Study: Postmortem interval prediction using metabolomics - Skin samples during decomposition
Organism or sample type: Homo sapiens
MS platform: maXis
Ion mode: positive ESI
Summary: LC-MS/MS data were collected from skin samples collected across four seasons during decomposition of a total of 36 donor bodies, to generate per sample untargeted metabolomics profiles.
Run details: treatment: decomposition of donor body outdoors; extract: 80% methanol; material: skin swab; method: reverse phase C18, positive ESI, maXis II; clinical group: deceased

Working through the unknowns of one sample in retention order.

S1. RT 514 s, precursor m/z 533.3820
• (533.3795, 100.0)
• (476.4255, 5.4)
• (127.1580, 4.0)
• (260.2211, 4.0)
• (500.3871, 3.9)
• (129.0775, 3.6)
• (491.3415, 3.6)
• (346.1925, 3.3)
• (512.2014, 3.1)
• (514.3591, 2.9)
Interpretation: Ion formula probably C30H54NaO6+. This ion alone may not settle the call.

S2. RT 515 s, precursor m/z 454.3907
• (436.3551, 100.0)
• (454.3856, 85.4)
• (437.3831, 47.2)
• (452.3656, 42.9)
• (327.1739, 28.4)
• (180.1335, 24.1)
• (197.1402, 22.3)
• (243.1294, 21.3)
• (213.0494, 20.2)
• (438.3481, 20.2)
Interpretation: Ion formula probably C27H52NO4+. This scan alone may not settle the call.

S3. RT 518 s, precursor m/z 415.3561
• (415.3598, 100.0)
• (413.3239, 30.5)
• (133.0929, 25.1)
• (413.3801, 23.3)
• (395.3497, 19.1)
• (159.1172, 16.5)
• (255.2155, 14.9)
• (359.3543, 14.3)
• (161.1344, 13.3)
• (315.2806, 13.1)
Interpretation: Ion formula probably C28H47O2+. This scan alone may not settle the call.

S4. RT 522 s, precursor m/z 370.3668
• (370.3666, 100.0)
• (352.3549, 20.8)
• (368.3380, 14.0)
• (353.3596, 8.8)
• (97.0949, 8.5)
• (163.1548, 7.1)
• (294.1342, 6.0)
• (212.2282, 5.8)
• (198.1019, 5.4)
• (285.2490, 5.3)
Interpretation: Ion formula probably C23H48NO2+.

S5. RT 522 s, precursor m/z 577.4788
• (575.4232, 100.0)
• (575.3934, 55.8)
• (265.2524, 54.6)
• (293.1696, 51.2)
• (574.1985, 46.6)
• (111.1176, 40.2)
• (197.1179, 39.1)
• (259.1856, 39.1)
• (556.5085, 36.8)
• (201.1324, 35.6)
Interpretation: Ion formula probably C36H65O5+. This scan alone may not settle the call. Some main peaks are unassigned, so the spectrum may be mixed.

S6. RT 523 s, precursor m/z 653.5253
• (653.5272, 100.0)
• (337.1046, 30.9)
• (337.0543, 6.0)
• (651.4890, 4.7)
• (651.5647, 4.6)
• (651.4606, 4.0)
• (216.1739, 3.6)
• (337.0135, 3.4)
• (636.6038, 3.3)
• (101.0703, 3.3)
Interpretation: Small ions: 101.0703 C4H9N2O+. Formula: undetermined. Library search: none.

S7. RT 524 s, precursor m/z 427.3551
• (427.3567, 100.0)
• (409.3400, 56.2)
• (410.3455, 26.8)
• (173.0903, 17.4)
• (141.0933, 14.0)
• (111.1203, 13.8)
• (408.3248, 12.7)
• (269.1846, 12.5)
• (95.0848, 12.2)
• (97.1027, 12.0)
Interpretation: Ion formula probably C29H47O2+. This scan alone may not settle the call.

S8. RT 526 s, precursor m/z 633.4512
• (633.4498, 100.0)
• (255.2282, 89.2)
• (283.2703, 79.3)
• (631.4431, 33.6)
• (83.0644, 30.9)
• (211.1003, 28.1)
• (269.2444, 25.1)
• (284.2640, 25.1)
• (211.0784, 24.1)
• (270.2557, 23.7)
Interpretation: Ion formula probably C39H62NaO5+. This ion alone may not settle the call. Some main peaks are unassigned, so the spectrum may be mixed.
